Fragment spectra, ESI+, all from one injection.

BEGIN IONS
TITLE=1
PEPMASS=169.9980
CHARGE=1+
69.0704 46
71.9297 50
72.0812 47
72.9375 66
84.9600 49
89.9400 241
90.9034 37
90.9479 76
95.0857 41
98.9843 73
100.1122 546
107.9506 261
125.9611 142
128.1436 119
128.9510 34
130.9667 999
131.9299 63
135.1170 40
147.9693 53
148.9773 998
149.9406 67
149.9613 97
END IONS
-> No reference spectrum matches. No confident formula. Observed at 0.1 min.

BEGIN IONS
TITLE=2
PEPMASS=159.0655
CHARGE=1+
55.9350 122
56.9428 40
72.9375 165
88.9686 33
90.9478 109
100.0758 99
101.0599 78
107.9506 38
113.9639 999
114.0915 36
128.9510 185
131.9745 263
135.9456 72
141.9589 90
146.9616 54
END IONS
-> Ion formula probably C7H11O4+. This ion alone may not settle the call. Much of the strong signal is not assigned to this ion. Observed at 0.4 min.

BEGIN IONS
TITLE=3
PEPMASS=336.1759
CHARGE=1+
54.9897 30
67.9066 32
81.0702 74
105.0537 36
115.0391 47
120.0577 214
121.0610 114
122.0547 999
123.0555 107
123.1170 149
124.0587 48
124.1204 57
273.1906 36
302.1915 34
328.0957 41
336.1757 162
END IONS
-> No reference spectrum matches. No confident formula. Small ions: 123.1170 C9H15+, 81.0702 C6H9+. Observed at 0.6 min.

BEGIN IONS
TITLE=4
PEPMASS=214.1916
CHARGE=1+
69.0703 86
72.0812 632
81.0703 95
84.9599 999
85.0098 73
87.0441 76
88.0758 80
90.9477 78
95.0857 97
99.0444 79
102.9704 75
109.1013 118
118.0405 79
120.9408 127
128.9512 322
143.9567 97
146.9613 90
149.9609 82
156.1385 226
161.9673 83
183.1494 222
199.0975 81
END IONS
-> Ion formula probably C11H24N3O+. This ion alone may not settle the call. Much of the strong signal is not assigned to this ion. Observed at 0.7 min.

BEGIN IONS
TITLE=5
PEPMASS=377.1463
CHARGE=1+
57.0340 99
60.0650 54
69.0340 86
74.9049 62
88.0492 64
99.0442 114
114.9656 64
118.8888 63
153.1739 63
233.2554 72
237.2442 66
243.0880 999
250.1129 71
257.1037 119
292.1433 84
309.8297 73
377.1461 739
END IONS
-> [M+H]+ of C17H20N4O6; probably Riboflavin, Cc1cc2nc3c(=O)[nH]c(=O)nc-3n(CC(O)C(O)C(O)CO)c2cc1C or a near isomer. (p = 0.83). Observed at 2.2 min.
Peak formulas, by exact mass: 57.0340 C3H5O+ | 69.0340 C4H5O+ | 99.0442 C5H7O2+ | 243.0880 C12H11N4O2+ | 257.1037 C13H13N4O2+ | 377.1461 C17H21N4O6+ (precursor)
Ranked candidates for C17H20N4O6 [M+H]+: Riboflavin, Cc1cc2nc3c(=O)[nH]c(=O)nc-3n(CC(O)C(O)C(O)CO)c2cc1C 42% | Cc1ccc2c(nc3c(=O)[nH]c(=O)nc-3n2CC(O)C(O)C(O)CO)c1C 4% | not listed 54%

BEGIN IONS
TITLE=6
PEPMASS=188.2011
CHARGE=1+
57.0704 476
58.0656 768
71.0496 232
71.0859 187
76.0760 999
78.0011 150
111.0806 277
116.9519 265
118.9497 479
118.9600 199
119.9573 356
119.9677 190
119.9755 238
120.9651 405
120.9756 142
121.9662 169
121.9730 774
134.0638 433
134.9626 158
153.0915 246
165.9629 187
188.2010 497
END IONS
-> C11H26NO+; most likely C11H25NO as [M+H]+. No structure assigned. Much of the strong signal is not assigned to this ion. Observed at 3.4 min.

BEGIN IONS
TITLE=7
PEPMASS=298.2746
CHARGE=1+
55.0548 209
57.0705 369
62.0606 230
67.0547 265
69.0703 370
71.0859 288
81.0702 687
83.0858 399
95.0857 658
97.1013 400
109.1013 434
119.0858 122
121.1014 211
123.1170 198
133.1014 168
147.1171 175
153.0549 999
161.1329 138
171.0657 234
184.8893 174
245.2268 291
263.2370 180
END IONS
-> Composition C18H36NO2+; not identified further. (p = 1.00). Observed at 5.4 min.
Peak formulas, by exact mass: 55.0548 C4H7+ | 57.0705 C4H9+ | 62.0606 C2H8NO+ | 67.0547 C5H7+ | 69.0703 C5H9+ | 71.0859 C5H11+ | 81.0702 C6H9+ | 83.0858 C6H11+ | 95.0857 C7H11+ | 97.1013 C7H13+ | 109.1013 C8H13+ | 119.0858 C9H11+ | 121.1014 C9H13+ | 123.1170 C9H15+ | 133.1014 C10H13+ | 147.1171 C11H15+ | 161.1329 C12H17+ | 245.2268 C18H29+ | 263.2370 C18H31O+

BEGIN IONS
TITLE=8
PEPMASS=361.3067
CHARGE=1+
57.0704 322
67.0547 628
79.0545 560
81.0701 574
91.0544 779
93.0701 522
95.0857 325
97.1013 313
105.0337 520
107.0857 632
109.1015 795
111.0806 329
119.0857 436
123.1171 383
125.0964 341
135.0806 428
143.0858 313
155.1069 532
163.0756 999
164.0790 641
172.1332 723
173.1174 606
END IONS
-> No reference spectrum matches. Tentative formulas, best first: C19H41N2O4+, score 0.67. Under C19H41N2O4+: assigned ions: 173.1174 C9H17O3+, 172.1332 C9H18NO2+, 163.0756 C10H11O2+, 155.1069 C9H15O2+, 143.0858 C11H11+, 135.0806 C9H11O+, 125.0964 C8H13O+, 123.1171 C9H15+, 119.0857 C9H11+, 111.0806 C7H11O+, 109.1015 C8H13+, 107.0857 C8H11+, 105.0337 C7H5O+, 97.1013 C7H13+, 95.0857 C7H11+, 93.0701 C7H9+, 91.0544 C7H7+, 81.0701 C6H9+, 79.0545 C6H7+, 67.0547 C5H7+, 57.0704 C4H9+. Observed at 5.7 min.

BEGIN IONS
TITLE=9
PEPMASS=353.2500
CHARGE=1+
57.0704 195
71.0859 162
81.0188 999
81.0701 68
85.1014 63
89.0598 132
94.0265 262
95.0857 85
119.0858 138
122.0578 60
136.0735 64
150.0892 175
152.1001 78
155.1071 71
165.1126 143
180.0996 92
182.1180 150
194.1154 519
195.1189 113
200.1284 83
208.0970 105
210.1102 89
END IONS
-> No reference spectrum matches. No confident formula. Small ions: 155.1071 C9H15O2+, 119.0858 C9H11+, 95.0857 C7H11+, 89.0598 C4H9O2+, 85.1014 C6H13+, 81.0701 C6H9+, 71.0859 C5H11+, 57.0704 C4H9+. Observed at 5.8 min.

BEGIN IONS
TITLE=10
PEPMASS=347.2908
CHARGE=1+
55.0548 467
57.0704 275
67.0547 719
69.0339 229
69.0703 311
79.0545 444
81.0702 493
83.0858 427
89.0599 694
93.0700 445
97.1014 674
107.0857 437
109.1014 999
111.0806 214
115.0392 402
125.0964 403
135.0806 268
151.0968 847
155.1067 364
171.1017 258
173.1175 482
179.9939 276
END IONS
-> Ion formula probably C18H39N2O4+. (p = 0.56). Observed at 5.8 min.
Peak formulas, by exact mass: 55.0548 C4H7+ | 57.0704 C4H9+ | 67.0547 C5H7+ | 69.0339 C4H5O+ | 69.0703 C5H9+ | 79.0545 C6H7+ | 81.0702 C6H9+ | 83.0858 C6H11+ | 93.0700 C7H9+ | 97.1014 C7H13+ | 107.0857 C8H11+ | 109.1014 C8H13+ | 111.0806 C7H11O+ | 115.0392 C5H7O3+ | 125.0964 C8H13O+ | 135.0806 C9H11O+ | 151.0968 C6H15O4+ | 155.1067 C9H15O2+ | 171.1017 C9H15O3+ | 173.1175 C9H17O3+

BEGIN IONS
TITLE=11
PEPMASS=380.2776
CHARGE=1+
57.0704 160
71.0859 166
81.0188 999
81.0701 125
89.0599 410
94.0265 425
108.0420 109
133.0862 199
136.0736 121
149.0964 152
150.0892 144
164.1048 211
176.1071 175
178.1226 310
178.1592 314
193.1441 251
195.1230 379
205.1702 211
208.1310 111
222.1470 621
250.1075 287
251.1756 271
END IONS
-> Ion formula probably C20H39NNaO4+. This ion alone may not settle the call. (p = 0.60). Observed at 6.2 min.
Peak formulas, by exact mass: 57.0704 C4H9+ | 71.0859 C5H11+ | 81.0188 CH5O4+ | 81.0701 C6H9+ | 94.0265 C3H5NNaO+ | 108.0420 C4H7NNaO+ | 136.0736 C6H11NNaO+ | 149.0964 C10H13O+ | 150.0892 C7H13NNaO+ | 164.1048 C8H15NNaO+ | 176.1071 C11H14NO+ | 178.1226 C11H16NO+ | 178.1592 C12H20N+ | 193.1441 C9H21O4+ | 208.1310 C10H19NNaO2+ | 222.1470 C11H21NNaO2+

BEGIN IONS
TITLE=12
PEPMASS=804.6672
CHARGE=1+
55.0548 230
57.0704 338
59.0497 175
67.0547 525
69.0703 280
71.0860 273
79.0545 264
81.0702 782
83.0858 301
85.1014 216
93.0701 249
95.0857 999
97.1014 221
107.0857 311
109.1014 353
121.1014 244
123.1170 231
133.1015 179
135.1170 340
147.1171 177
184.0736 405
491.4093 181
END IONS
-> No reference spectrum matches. No confident formula. Small ions: 147.1171 C11H15+, 135.1170 C10H15+, 133.1015 C10H13+, 123.1170 C9H15+, 121.1014 C9H13+, 109.1014 C8H13+, 107.0857 C8H11+, 97.1014 C7H13+, 95.0857 C7H11+, 93.0701 C7H9+, 85.1014 C6H13+, 83.0858 C6H11+, 81.0702 C6H9+, 79.0545 C6H7+, 71.0860 C5H11+, 69.0703 C5H9+, 67.0547 C5H7+, 59.0497 C3H7O+, 57.0704 C4H9+, 55.0548 C4H7+. Observed at 7.1 min.

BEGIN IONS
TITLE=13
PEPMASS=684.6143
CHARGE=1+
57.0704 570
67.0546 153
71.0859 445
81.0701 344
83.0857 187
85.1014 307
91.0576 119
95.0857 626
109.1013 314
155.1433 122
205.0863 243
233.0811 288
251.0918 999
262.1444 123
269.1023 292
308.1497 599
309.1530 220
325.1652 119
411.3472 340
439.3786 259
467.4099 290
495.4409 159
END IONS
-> Composition C41H82NO6+; not identified further. (p = 1.00). Observed at 7.5 min.
Peak formulas, by exact mass: 57.0704 C4H9+ | 67.0546 C5H7+ | 71.0859 C5H11+ | 81.0701 C6H9+ | 83.0857 C6H11+ | 85.1014 C6H13+ | 95.0857 C7H11+ | 109.1013 C8H13+ | 155.1433 C10H19O+ | 205.0863 C12H13O3+ | 411.3472 C25H47O4+ | 439.3786 C27H51O4+ | 467.4099 C29H55O4+ | 495.4409 C31H59O4+

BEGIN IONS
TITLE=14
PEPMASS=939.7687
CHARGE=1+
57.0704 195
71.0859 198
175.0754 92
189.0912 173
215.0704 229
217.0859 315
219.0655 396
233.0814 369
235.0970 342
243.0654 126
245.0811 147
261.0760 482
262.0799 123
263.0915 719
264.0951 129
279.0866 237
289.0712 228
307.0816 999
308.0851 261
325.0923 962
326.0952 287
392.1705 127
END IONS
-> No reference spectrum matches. No confident formula. Small ions: 71.0859 C5H11+, 57.0704 C4H9+. Observed at 8.1 min.

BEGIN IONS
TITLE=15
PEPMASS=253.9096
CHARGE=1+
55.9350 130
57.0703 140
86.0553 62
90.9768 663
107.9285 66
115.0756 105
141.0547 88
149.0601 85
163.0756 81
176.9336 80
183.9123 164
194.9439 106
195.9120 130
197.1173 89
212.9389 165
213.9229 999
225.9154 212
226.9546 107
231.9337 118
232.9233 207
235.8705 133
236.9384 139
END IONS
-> Likely inorganic or metal-containing ion. (p = 0.80). Observed at 9.0 min.

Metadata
Sample origin: Mus musculus
MS platform: Q Exactive
Preparation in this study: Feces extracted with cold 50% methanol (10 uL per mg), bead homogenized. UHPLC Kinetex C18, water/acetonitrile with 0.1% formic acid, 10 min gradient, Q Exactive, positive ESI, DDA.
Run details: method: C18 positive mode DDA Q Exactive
Title: Maternal Infant Mouse Antibiotics
Keywords: antibiotics, milk
MassIVE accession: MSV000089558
